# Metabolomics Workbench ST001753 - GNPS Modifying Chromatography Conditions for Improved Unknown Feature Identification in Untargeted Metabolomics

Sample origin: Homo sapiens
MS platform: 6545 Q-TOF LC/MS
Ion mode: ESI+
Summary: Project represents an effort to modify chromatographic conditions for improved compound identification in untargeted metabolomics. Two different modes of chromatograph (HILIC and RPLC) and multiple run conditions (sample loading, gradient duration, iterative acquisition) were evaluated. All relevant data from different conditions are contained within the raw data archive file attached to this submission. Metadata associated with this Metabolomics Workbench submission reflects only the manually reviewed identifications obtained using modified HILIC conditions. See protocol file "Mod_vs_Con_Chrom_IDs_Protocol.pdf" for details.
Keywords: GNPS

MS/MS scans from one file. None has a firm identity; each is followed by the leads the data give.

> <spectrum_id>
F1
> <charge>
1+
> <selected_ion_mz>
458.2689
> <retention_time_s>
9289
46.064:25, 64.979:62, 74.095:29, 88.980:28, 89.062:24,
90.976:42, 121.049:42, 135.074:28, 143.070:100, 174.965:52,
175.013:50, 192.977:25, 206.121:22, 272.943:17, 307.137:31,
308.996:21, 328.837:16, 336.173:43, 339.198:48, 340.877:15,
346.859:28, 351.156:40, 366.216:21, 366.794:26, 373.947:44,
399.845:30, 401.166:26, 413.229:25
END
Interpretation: Tentative composition C30H36NO3+. Much of the strong signal is not assigned to this ion.

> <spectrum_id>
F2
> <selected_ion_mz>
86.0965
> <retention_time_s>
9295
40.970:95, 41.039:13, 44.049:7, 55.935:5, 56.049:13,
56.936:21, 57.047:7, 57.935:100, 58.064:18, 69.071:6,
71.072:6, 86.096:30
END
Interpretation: Ion C5H12N+, likely [M+H]+ of C5H11N; structure open. Much of the strong signal is not assigned to this ion.

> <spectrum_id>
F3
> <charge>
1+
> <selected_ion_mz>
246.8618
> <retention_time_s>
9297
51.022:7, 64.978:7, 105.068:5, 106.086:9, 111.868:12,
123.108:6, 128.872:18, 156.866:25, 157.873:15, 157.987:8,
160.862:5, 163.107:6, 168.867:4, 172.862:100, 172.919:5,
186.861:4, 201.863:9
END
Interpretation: Likely inorganic or metal-containing ion. Estimated probability 0.80.
